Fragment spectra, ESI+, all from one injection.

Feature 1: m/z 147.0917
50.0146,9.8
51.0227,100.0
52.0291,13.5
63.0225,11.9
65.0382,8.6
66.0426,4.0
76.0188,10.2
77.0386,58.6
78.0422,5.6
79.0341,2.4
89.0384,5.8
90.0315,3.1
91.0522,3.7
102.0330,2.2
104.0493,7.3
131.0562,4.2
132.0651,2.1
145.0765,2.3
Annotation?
[M+H]+ of C9H10N2, probably Dimethylbenzimidazole, Cc1cc2nc[nH]c2cc1C. (p = 0.73). RT 0.9 min.
Structure candidates for C9H10N2 [M+H]+, most likely first: Dimethylbenzimidazole, Cc1cc2nc[nH]c2cc1C (73%); not listed (27%)
Fragment ions: 104.0493: C7H6N+ loss of C2H5N; 89.0384: C7H5+ loss of C2H6N2; 77.0386: C6H5+ phenyl; 65.0382: C5H5+ loss of C4H6N2; 63.0225: C5H3+ loss of C4H8N2; 51.0227: C4H3+ loss of C5H8N2

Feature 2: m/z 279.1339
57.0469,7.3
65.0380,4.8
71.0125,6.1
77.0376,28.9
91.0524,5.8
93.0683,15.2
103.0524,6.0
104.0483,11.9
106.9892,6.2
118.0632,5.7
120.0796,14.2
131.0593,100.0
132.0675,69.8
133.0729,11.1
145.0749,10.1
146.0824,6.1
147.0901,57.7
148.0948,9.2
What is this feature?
[M+H]+ of C14H18N2O4, probably alpha-ribazole, Cc1cc2ncn(C3OC(CO)C(O)C3O)c2cc1C. Likely class: Nucleoside and nucleotide analogues. (p = 0.77). RT 0.9 min.
Structure candidates for C14H18N2O4 [M+H]+, most likely first: alpha-ribazole, Cc1cc2ncn(C3OC(CO)C(O)C3O)c2cc1C (77%); 2-(5,6-dimethylbenzimidazol-1-yl)oxane-3,4,5-triol, Cc1cc2ncn(C3OCC(O)C(O)C3O)c2cc1C (4%); not listed (19%)
Fragment ions: 147.0901: C9H11N2+ (*n1cnc2cc(C)c(C)cc21); 145.0749: C9H9N2+ (*n1cnc2cc(C)c(C)cc21); 131.0593: C8H7N2+; 120.0796: C8H10N+; 118.0632: C8H8N+; 104.0483: C7H6N+; 103.0524: C8H7+; 93.0683: C7H9+; 91.0524: C7H7+; 77.0376: C6H5+ phenyl; 71.0125: C3H3O2+; 65.0380: C5H5+

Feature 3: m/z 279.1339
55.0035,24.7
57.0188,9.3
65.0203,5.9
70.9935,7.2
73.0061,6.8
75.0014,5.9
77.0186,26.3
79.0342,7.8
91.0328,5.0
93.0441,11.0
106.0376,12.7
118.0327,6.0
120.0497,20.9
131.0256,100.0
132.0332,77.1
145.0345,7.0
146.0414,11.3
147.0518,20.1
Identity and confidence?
Composition C14H19N2O4+; not identified further. A better scan would help confirm this. Some main peaks are unassigned, so the spectrum may be mixed. RT 0.9 min.

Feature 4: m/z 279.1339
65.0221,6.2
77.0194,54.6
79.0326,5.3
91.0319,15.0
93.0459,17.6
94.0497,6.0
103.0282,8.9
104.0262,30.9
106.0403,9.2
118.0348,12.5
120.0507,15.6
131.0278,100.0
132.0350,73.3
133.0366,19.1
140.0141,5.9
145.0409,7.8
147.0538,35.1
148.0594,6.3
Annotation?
Composition C14H19N2O4+; not identified further. A better scan would help confirm this. Some main peaks are unassigned, so the spectrum may be mixed. RT 0.9 min.

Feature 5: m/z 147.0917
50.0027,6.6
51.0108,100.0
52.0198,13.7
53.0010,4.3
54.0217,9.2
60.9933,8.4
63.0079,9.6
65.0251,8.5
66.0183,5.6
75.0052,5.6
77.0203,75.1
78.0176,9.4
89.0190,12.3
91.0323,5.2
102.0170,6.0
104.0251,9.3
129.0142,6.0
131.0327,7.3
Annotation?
Composition C9H11N2+; not identified further. This ion alone may not settle the call. Some main peaks are unassigned, so the spectrum may be mixed. RT 0.9 min.

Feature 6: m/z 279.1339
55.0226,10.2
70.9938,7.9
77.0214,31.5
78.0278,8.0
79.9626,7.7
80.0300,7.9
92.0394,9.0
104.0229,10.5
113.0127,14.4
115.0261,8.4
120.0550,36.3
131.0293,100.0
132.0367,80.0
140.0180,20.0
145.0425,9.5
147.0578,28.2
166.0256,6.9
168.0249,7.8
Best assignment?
Composition C14H19N2O4+; not identified further. A better scan would help confirm this. Some main peaks are unassigned, so the spectrum may be mixed. RT 0.9 min.

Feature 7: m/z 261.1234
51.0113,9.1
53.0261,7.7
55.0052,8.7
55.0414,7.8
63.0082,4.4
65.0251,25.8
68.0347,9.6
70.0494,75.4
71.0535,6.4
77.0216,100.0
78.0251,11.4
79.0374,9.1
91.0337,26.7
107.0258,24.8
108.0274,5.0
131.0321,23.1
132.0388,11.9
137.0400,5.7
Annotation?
Composition C14H17N2O3+; not identified further. A better scan would help confirm this. RT 0.9 min.

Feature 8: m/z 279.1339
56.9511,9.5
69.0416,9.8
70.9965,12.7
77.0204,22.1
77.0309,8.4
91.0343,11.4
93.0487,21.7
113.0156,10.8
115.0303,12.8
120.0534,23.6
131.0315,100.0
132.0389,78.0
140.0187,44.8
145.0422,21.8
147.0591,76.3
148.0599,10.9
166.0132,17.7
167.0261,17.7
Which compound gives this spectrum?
Composition C14H19N2O4+; not identified further. A better scan would help confirm this. Some main peaks are unassigned, so the spectrum may be mixed. RT 0.9 min.

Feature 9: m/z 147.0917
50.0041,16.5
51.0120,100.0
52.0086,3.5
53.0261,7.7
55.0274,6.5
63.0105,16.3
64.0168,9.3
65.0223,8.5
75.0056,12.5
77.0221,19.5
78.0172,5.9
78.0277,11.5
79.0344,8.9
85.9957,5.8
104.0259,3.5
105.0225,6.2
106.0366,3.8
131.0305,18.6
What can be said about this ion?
Composition C9H11N2+; not identified further. This ion alone may not settle the call. Some main peaks are unassigned, so the spectrum may be mixed. RT 1.0 min.

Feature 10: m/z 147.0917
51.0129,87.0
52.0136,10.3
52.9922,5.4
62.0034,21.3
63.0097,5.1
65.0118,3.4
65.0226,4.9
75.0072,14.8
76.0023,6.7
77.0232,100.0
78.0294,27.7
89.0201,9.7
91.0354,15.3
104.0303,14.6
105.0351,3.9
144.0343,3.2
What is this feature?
Composition C9H11N2+; not identified further. A better scan would help confirm this. Some main peaks are unassigned, so the spectrum may be mixed. RT 1.0 min.

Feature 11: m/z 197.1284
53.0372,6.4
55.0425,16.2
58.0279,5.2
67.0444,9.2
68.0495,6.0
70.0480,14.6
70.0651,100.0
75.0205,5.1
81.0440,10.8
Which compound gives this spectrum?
Ion C10H17N2O2+, likely [M+H]+ of C10H16N2O2; structure open. (p = 0.73). RT 1.0 min.
Fragment ions: 81.0440: C4H5N2+; 70.0651: C4H8N+; 68.0495: C4H6N+; 58.0279: C2H4NO+; 53.0372: C4H5+

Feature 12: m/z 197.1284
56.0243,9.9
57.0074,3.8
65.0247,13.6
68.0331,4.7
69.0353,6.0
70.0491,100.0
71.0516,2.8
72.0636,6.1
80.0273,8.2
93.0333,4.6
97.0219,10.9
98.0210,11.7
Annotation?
Ion formula probably C10H17N2O2+. A better scan would help confirm this. Some main peaks are unassigned, so the spectrum may be mixed. RT 1.0 min.

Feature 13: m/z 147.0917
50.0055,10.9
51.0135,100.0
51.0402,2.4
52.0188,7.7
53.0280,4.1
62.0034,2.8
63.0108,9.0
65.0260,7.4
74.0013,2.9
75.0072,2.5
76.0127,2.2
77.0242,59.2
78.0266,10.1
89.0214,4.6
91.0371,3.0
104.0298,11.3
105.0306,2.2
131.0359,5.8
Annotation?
Ion formula probably C9H11N2+. This ion alone may not settle the call. Some main peaks are unassigned, so the spectrum may be mixed. RT 1.0 min.

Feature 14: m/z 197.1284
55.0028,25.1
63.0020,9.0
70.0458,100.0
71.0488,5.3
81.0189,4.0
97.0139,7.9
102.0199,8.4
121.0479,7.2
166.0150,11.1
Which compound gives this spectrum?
Ion formula probably C10H17N2O2+. A better scan would help confirm this. Some main peaks are unassigned, so the spectrum may be mixed. RT 1.0 min.

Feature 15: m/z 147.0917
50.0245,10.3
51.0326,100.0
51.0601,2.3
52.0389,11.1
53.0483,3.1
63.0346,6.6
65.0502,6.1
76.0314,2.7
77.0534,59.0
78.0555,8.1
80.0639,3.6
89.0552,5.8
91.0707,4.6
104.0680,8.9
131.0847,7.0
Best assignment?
Composition C9H11N2+; not identified further. A better scan would help confirm this. Some main peaks are unassigned, so the spectrum may be mixed. RT 1.0 min.

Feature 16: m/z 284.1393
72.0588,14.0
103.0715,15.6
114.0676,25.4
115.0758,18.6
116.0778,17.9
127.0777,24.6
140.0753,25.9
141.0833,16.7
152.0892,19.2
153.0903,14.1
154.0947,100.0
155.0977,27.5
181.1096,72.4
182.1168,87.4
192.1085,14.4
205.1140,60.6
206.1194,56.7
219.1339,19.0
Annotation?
Composition C16H18N3O2+; not identified further. A better scan would help confirm this. Some main peaks are unassigned, so the spectrum may be mixed. RT 1.0 min.

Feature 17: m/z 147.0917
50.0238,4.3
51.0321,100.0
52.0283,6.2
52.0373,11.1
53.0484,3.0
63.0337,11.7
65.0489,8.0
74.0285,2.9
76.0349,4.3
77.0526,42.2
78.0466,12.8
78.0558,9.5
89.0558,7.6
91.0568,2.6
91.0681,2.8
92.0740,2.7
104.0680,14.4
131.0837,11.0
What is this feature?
Composition C9H11N2+; not identified further. A better scan would help confirm this. Some main peaks are unassigned, so the spectrum may be mixed. RT 1.0 min.

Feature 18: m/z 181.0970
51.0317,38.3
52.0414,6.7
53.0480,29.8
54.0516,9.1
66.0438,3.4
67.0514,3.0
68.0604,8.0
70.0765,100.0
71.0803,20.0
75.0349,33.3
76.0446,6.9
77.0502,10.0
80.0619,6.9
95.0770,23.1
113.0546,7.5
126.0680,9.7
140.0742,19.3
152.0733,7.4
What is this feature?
Ion formula probably C9H13N2O2+. A better scan would help confirm this. RT 1.0 min.

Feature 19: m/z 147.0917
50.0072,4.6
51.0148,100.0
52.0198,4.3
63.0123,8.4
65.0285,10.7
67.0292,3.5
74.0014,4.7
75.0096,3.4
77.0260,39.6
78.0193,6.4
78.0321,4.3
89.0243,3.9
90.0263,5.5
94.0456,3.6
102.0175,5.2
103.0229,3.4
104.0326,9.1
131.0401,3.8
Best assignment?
Composition C9H11N2+; not identified further. A better scan would help confirm this. Some main peaks are unassigned, so the spectrum may be mixed. RT 1.0 min.

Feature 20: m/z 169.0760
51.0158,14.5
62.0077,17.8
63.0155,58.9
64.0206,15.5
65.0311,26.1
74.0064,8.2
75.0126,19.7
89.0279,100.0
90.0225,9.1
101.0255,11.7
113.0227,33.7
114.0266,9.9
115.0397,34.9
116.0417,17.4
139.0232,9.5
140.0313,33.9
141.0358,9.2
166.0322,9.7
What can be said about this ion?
Composition C11H9N2+; not identified further. A better scan would help confirm this. Some main peaks are unassigned, so the spectrum may be mixed. RT 1.1 min.

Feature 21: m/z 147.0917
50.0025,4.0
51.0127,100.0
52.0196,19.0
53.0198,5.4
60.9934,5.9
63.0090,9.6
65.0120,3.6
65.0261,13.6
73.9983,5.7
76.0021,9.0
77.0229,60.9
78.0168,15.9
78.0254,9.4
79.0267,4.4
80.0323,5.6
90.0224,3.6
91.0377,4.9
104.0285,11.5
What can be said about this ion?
Ion formula probably C9H11N2+. This ion alone may not settle the call. Some main peaks are unassigned, so the spectrum may be mixed. RT 1.1 min.

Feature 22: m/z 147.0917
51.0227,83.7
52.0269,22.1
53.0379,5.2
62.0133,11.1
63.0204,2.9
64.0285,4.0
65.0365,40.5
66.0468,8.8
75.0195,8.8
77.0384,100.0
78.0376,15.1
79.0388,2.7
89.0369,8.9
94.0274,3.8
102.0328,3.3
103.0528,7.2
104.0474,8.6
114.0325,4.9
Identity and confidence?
Tentatively Dimethylbenzimidazole, Cc1cc2nc[nH]c2cc1C (C9H10N2, [M+H]+). (p = 0.51). RT 1.1 min.
Structure candidates for C9H10N2 [M+H]+, most likely first: Dimethylbenzimidazole, Cc1cc2nc[nH]c2cc1C (51%); 1,3-Dimethylpyrrolo[1,2-a]pyrazine, Cc1cn2cccc2c(C)n1 (6%); 3,4-Dimethylpyrrolo[1,2-a]pyrazine, Cc1ncc2cccn2c1C (5%); not listed (38%)
Fragment ions: 103.0528: C8H7+ loss of CH4N2; 89.0369: C7H5+ loss of C2H6N2; 77.0384: C6H5+ loss of C3H6N2; 53.0379: C4H5+ loss of C5H6N2; 51.0227: C4H3+ loss of C5H8N2

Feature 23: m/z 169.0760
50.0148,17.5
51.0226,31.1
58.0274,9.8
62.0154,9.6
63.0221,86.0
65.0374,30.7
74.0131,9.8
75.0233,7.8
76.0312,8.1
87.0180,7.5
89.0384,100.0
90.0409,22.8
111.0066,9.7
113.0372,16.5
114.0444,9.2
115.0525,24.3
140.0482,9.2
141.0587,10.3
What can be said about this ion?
Tentatively Norharman, c1ccc2c(c1)[nH]c1cnccc12 (C11H8N2, [M+H]+). (p = 0.52). RT 1.1 min.
Structure candidates for C11H8N2 [M+H]+, most likely first: Norharman, c1ccc2c(c1)[nH]c1cnccc12 (52%); C1=Cc2c[nH]c3cccc(c23)C=N1 (4%); not listed (44%)
Fragment ions: 140.0482: C10H6N+ loss of CH3N; 115.0525: C9H7+ loss of C2H2N2; 113.0372: C9H5+ loss of C2H4N2; 89.0384: C7H5+ loss of C4H4N2; 65.0374: C5H5+; 63.0221: C5H3+; 51.0226: C4H3+

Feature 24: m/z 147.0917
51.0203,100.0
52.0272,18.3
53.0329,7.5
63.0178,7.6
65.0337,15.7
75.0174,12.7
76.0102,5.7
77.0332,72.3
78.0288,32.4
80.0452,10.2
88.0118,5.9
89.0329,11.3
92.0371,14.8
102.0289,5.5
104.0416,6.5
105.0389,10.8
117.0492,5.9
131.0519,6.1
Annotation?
Composition C9H11N2+; not identified further. A better scan would help confirm this. Some main peaks are unassigned, so the spectrum may be mixed. RT 1.1 min.

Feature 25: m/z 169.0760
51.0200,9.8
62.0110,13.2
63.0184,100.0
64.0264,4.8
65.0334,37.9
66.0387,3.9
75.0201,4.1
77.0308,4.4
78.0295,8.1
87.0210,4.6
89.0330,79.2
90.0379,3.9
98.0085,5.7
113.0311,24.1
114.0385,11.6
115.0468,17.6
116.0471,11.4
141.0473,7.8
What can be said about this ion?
Composition C11H9N2+; not identified further. A better scan would help confirm this. Some main peaks are unassigned, so the spectrum may be mixed. RT 1.1 min.

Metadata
Organism or sample type: Antarctic bacteria
MS platform: Agilent QTOF
Medium: YES
Treatment: lipopolysaccharide (LPS)
Title: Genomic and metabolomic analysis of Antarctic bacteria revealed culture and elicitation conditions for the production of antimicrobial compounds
Keywords: Metabolome, Antarctic, Bacteria
